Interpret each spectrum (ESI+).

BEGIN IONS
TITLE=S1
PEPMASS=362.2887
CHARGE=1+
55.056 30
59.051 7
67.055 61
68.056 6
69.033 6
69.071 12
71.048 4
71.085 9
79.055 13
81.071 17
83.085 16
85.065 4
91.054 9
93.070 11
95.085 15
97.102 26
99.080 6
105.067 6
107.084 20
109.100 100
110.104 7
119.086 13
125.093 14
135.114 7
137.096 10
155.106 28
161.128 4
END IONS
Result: A weak lead: FA 18:1;O3 methyl ester, C19H36O5, [M+NH4]+. Confidence 0.67. Eluted at 1918 s.
Peak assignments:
  67.055 C5H7+
  69.033 C4H5O+
  71.048 C4H7O+
  71.085 C5H11+
  79.055 C6H7+
  83.085 C6H11+
  85.065 C5H9O+
  91.054 C7H7+
  93.070 C7H9+
  95.085 C7H11+
  99.080 C6H11O+
  107.084 C8H11+
  109.100 C8H13+
  119.086 C9H11+
  137.096 C9H13O+
  155.106 C9H15O2+

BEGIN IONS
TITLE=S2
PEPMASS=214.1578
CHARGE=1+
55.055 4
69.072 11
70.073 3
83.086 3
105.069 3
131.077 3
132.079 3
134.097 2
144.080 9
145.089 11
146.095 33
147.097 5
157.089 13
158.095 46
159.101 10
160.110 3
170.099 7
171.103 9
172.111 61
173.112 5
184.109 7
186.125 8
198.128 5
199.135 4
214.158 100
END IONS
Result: Ion C15H20N+, likely [M+H]+ of C15H19N; structure open. Confidence 0.76. Eluted at 1975 s.
Peak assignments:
  55.055 C4H7+ (C11H13N lost)
  83.086 C6H11+ (C9H9N lost)
  105.069 C8H9+ (C7H11N lost)
  132.079 C9H10N+ (C6H10 lost)
  134.097 C9H12N+ (C6H8 lost)
  144.080 C10H10N+ (C5H10 lost)
  146.095 C10H12N+ (C5H8 lost)
  158.095 C11H12N+ (C4H8 lost)
  160.110 C11H14N+ (C4H6 lost)
  172.111 C12H14N+ (C3H6 lost)
  198.128 C14H16N+ (CH4 lost)
  214.158 precursor

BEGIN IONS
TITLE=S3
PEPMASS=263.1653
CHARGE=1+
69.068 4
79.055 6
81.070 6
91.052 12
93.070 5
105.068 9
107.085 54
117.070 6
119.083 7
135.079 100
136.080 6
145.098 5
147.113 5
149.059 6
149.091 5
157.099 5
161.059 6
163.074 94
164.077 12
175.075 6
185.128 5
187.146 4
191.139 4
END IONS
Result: Ion C16H23O3+, likely [M+H]+ of C16H22O3; structure open. This scan alone may not settle the call. Confidence 0.79. Eluted at 1920 s.
Peak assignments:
  69.068 C5H9+ (C11H14O3 lost)
  79.055 C6H7+ (C10H16O3 lost)
  81.070 C6H9+ (C10H14O3 lost)
  91.052 C7H7+ (C9H16O3 lost)
  93.070 C7H9+ (C9H14O3 lost)
  105.068 C8H9+ (C8H14O3 lost)
  107.085 C8H11+ (C8H12O3 lost)
  117.070 C9H9+ (C7H14O3 lost)
  135.079 C9H11O+ (C7H12O2 lost)
  149.059 C9H9O2+ (C7H14O lost)
  157.099 C12H13+ (C4H10O3 lost)
  161.059 C10H9O2+ (C6H14O lost)
  163.074 C10H11O2+ (C6H12O lost)
  175.075 C11H11O2+ (C5H12O lost)
  187.146 C14H19+ (C2H4O3 lost)

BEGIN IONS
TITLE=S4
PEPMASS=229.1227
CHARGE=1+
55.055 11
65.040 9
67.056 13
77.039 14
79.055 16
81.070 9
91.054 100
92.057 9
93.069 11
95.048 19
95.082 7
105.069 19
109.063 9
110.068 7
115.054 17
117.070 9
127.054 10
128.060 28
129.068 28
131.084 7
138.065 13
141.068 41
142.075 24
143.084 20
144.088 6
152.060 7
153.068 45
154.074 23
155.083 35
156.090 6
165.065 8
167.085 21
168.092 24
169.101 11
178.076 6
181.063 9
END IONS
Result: Ranked ion formulas (unconfirmed): C15H17O2+ 0.54. If C15H17O2+: main product ions: 181.063 C13H9O+, 169.101 C13H13+, 167.085 C13H11+, 153.068 C12H9+, 143.084 C11H11+, 141.068 C11H9+, 127.054 C10H7+, 117.070 C9H9+, 115.054 C9H7+, 109.063 C7H9O+, 105.069 C8H9+, 95.048 C6H7O+, 93.069 C7H9+, 91.054 C7H7+, 81.070 C6H9+, 79.055 C6H7+, 77.039 C6H5+, 55.055 C4H7+. Neutral losses: C2H4O2 to 169.101. Eluted at 1883 s.

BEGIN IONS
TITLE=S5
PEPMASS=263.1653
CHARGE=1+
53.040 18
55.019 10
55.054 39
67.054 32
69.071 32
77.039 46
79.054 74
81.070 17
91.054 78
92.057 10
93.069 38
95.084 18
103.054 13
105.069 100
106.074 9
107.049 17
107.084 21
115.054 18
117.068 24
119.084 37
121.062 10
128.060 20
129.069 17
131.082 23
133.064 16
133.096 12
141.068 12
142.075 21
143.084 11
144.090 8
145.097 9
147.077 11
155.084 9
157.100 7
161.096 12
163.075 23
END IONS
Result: Ion C16H23O3+, likely [M+H]+ of C16H22O3; structure open. Confidence 0.84. Eluted at 1941 s.
Peak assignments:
  55.019 C3H3O+
  55.054 C4H7+
  67.054 C5H7+ (C11H16O3 lost)
  69.071 C5H9+ (C11H14O3 lost)
  77.039 C6H5+ (C10H18O3 lost)
  79.054 C6H7+ (C10H16O3 lost)
  81.070 C6H9+ (C10H14O3 lost)
  91.054 C7H7+ (C9H16O3 lost)
  93.069 C7H9+ (C9H14O3 lost)
  95.084 C7H11+ (C9H12O3 lost)
  103.054 C8H7+ (C8H16O3 lost)
  105.069 C8H9+ (C8H14O3 lost)
  107.049 C7H7O+ (C9H16O2 lost)
  107.084 C8H11+ (C8H12O3 lost)
  115.054 C9H7+ (C7H16O3 lost)
  117.068 C9H9+ (C7H14O3 lost)
  119.084 C9H11+ (C7H12O3 lost)
  133.064 C9H9O+ (C7H14O2 lost)
  141.068 C11H9+ (C5H14O3 lost)
  143.084 C11H11+ (C5H12O3 lost)
  157.100 C12H13+ (C4H10O3 lost)
  161.096 C11H13O+ (C5H10O2 lost)
  163.075 C10H11O2+ (C6H12O lost)

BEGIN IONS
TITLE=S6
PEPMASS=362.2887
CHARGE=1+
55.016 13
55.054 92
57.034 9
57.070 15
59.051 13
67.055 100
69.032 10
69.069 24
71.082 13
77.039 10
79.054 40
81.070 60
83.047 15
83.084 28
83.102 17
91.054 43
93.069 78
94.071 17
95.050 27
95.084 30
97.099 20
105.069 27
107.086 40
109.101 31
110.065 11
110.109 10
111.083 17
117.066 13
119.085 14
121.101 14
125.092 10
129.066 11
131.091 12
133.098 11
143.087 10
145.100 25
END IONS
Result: A weak lead: FA 18:1;O3 methyl ester, C19H36O5, [M+NH4]+. Confidence 0.66. Eluted at 1881 s.
Peak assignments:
  55.016 C3H3O+
  55.054 C4H7+
  57.034 C3H5O+
  57.070 C4H9+
  67.055 C5H7+
  69.032 C4H5O+
  69.069 C5H9+
  77.039 C6H5+
  79.054 C6H7+
  81.070 C6H9+
  83.047 C5H7O+
  83.084 C6H11+
  91.054 C7H7+
  93.069 C7H9+
  95.050 C6H7O+
  95.084 C7H11+
  97.099 C7H13+
  105.069 C8H9+
  107.086 C8H11+
  109.101 C8H13+
  119.085 C9H11+

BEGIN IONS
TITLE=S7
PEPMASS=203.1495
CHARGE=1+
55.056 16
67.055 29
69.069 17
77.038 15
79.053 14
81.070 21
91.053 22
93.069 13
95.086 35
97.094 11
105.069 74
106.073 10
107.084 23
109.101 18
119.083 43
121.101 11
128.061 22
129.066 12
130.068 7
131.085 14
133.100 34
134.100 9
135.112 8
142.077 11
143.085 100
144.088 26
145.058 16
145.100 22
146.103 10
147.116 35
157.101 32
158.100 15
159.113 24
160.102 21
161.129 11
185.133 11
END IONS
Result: Low-mass fragments fit 109.101 C8H13+, 69.069 C5H9+. Eluted at 1886 s.

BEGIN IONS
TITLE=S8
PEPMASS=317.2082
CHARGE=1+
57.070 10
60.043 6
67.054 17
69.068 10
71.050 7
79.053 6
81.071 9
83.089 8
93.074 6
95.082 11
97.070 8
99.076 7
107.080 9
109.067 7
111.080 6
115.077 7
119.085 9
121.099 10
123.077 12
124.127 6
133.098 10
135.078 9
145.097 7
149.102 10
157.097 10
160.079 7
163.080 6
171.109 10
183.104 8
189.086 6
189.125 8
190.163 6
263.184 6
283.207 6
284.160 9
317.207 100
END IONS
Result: The ion is C18H30NaO3+. Another ion of the same compound would help confirm this. Eluted at 1953 s.

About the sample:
Source: Sarcandra hainanensis
Mass spectrometer: 6520B Q-TOF LC/MS
Sample metadata: material: plant extract
Data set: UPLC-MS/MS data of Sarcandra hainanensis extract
